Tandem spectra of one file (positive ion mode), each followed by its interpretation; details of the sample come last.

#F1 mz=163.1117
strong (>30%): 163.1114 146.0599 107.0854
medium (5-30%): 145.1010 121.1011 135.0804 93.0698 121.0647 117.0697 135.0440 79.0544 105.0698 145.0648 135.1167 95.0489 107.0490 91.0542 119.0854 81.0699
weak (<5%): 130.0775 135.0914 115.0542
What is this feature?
Composition C11H15O+; not identified further. Retention time: 4.3 min.
Annotated peaks: 163.1114: precursor; 135.1167: C10H15+; 130.0775: C10H10+•; 121.0647: C8H9O+; 119.0854: C9H11+; 117.0697: C9H9+; 115.0542: C9H7+; 107.0854: C8H11+; 107.0490: C7H7O+; 105.0698: C8H9+; 95.0489: C6H7O+; 93.0698: C7H9+; 91.0542: C7H7+; 81.0699: C6H9+; 79.0544: C6H7+

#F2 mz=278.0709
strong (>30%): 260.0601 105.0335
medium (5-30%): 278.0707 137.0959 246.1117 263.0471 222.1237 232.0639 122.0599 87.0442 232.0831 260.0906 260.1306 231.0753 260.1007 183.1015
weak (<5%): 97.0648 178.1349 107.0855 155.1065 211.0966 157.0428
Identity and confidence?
Neutral losses: H2O to 260.0601. Candidate ion formulas, none certain: C12H18Cl2NO2+ (score 0.69, explains 58%). If right, neutral C12H17Cl2NO2, [M+H]+. If C12H18Cl2NO2+: fragments: 260.0601 C12H16Cl2NO+, 155.1065 C9H15O2+, 137.0959 C9H13O+, 122.0599 C7H8NO+, 107.0855 C8H11+, 105.0335 C7H5O+, 97.0648 C6H9O+, 87.0442 C4H7O2+. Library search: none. Retention time: 3.9 min.

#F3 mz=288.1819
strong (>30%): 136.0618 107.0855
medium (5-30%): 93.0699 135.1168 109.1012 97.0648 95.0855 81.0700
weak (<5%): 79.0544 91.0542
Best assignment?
Candidate ion formulas, none certain: C15H22N5O+ (score 0.80, explains 97%). If right, neutral C15H21N5O, [M+H]+. If C15H22N5O+: peaks explained: 136.0618 C5H6N5+, 135.1168 C10H15+, 109.1012 C8H13+, 107.0855 C8H11+, 97.0648 C6H9O+, 95.0855 C7H11+, 93.0699 C7H9+, 81.0700 C6H9+. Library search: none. Retention time: 4.0 min.

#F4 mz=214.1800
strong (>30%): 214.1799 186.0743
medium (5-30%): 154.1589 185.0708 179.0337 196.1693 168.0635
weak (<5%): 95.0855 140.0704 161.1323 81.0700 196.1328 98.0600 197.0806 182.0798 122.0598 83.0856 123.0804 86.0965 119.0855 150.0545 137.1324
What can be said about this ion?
Likely formula C12H23NO2 ([M+H]+, ion C12H24NO2+). Retention time: 4.2 min.

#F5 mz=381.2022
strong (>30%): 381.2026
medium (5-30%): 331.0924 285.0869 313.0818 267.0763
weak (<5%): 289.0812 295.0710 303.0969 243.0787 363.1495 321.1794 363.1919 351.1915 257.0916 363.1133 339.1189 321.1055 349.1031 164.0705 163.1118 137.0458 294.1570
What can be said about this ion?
Neutral losses: H2O to 363.1919, CH2O to 351.1915. By mass alone: 163.1118 C11H15O+, 137.0458 C5H5N4O+. No confident formula. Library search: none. Retention time: 4.0 min.

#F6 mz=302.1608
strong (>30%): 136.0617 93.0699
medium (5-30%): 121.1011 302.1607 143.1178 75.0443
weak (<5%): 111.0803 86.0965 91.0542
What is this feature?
Candidate ion formulas, none certain: C15H20N5O2+ (score 0.61, explains 97%). If right, neutral C15H19N5O2, [M+H]+. If C15H20N5O2+: fragment formulas: 143.1178 C7H15N2O+, 136.0617 C5H6N5+, 111.0803 C7H11O+, 93.0699 C7H9+, 86.0965 C5H12N+, 75.0443 C3H7O2+. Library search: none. Retention time: 4.3 min.

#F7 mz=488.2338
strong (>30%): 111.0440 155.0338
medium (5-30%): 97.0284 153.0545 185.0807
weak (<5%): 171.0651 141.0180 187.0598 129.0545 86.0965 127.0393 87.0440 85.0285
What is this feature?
Ion formula probably C19H38NO13+. Retention time: 3.9 min.
Annotated peaks: 185.0807: C9H13O4+; 171.0651: C8H11O4+; 155.0338: C7H7O4+; 153.0545: C8H9O3+; 111.0440: C6H7O2+; 97.0284: C5H5O2+

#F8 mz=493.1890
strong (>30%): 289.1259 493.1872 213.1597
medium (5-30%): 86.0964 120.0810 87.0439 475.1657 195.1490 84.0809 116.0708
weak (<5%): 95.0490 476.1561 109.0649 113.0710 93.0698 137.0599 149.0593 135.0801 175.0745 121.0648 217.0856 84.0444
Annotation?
By mass alone: 120.0810 C8H10N+, 116.0708 C5H10NO2+, 87.0439 C4H7O2+, 86.0964 C5H12N+, 84.0809 C5H10N+. Possible markers: 86.0964 (leucine or isoleucine immonium). No confident formula. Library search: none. Retention time: 3.9 min.

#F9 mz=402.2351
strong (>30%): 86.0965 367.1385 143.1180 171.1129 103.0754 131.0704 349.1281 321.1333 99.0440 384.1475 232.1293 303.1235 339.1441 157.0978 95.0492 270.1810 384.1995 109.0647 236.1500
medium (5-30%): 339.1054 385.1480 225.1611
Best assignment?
Ion formula probably C17H32N5O6+. Retention time: 4.1 min.
Annotated peaks: 384.1995: C17H28N4O6+•; 270.1810: C13H24N3O3+; 232.1293: C9H18N3O4+; 171.1129: C8H15N2O2+; 157.0978: C7H13N2O2+; 143.1180: C7H15N2O+; 131.0704: C6H11O3+; 109.0647: C7H9O+; 103.0754: C5H11O2+; 99.0440: C5H7O2+; 95.0492: C6H7O+; 86.0965: C5H12N+

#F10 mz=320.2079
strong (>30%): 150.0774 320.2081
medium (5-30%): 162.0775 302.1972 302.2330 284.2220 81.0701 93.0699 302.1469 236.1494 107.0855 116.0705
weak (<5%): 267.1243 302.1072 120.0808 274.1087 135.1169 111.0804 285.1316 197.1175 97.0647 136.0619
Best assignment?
Neutral losses: H2O to 302.1972. Candidate ion formulas, none certain: C16H26N5O2+ (score 0.64, explains 63%). If right, neutral C16H25N5O2, [M+H]+. If C16H26N5O2+: fragments: 302.1972 C16H24N5O+, 162.0775 C7H8N5+, 150.0774 C6H8N5+, 135.1169 C10H15+, 120.0808 C8H10N+, 116.0705 C5H10NO2+, 107.0855 C8H11+, 93.0699 C7H9+, 81.0701 C6H9+. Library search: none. Retention time: 4.0 min.

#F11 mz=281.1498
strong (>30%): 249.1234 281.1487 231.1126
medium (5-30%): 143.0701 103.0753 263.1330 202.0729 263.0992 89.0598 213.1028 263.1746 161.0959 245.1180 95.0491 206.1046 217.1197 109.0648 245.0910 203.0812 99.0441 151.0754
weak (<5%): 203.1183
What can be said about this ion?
Ion formula probably C14H21N2O4+. Retention time: 4.0 min.
Annotated peaks: 281.1487: precursor; 249.1234: C13H17N2O3+; 231.1126: C13H15N2O2+; 213.1028: C13H13N2O+; 203.1183: C12H15N2O+; 203.0812: C11H11N2O2+; 161.0959: C11H13O+; 151.0754: C9H11O2+; 143.0701: C7H11O3+; 109.0648: C7H9O+; 103.0753: C5H11O2+; 99.0441: C5H7O2+; 95.0491: C6H7O+

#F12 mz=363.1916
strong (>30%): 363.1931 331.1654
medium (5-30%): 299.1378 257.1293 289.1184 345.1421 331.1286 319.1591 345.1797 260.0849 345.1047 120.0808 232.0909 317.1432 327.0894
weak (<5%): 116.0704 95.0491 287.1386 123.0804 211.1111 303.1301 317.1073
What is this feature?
Neutral losses: H2O to 345.1797, CH4O to 331.1654. By mass alone: 120.0808 C8H10N+, 116.0704 C5H10NO2+, 95.0491 C6H7O+. Possible markers: 120.0808 (phenylalanine immonium). No confident formula. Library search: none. Retention time: 4.0 min.

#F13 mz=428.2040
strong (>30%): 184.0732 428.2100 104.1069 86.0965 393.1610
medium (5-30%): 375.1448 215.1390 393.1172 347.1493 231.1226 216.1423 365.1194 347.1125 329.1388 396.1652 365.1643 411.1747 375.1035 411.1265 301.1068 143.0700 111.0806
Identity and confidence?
By mass alone: 143.0700 C7H11O3+, 111.0806 C7H11O+, 104.1069 C5H14NO+, 86.0965 C5H12N+. Possible markers: 104.1069 (choline). No confident formula. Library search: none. Retention time: 4.1 min.

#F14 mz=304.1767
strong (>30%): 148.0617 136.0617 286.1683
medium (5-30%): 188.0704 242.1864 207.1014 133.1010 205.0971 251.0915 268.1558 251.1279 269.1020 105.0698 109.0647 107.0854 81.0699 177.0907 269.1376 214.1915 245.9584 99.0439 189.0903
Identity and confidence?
Neutral losses: 2 H2O to 268.1558. By mass alone: 148.0617 C6H6N5+, 136.0617 C5H6N5+, 109.0647 C7H9O+, 107.0854 C8H11+, 105.0698 C8H9+, 99.0439 C5H7O2+, 81.0699 C6H9+. Possible markers: 136.0617 (protonated adenine). No confident formula. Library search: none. Retention time: 4.0 min.

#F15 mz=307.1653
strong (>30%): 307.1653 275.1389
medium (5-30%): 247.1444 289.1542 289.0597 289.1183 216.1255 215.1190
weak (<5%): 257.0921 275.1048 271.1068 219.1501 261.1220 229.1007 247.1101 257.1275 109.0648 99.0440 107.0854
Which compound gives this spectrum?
Likely formula C16H22N2O4 ([M+H]+, ion C16H23N2O4+). Retention time: 3.9 min.
Ranked candidates for C16H22N2O4 [M+H]+: Diatretol, COC1(CC(C)C)NC(=O)C(O)(Cc2ccccc2)NC1=O 23%; something else 77%
Annotated peaks: 307.1653: precursor; 289.1542: C16H21N2O3+; 275.1389: C15H19N2O3+; 247.1444: C14H19N2O2+; 216.1255: C13H16N2O+•

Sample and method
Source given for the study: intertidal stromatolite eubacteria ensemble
MS platform: Q Exactive
Run details: extract: methanol (100%); site: S7; setting: stromatolite barrage pool; method: C18 reverse phase, positive ESI, Q Exactive; material: pool water (dissolved organic matter)
Data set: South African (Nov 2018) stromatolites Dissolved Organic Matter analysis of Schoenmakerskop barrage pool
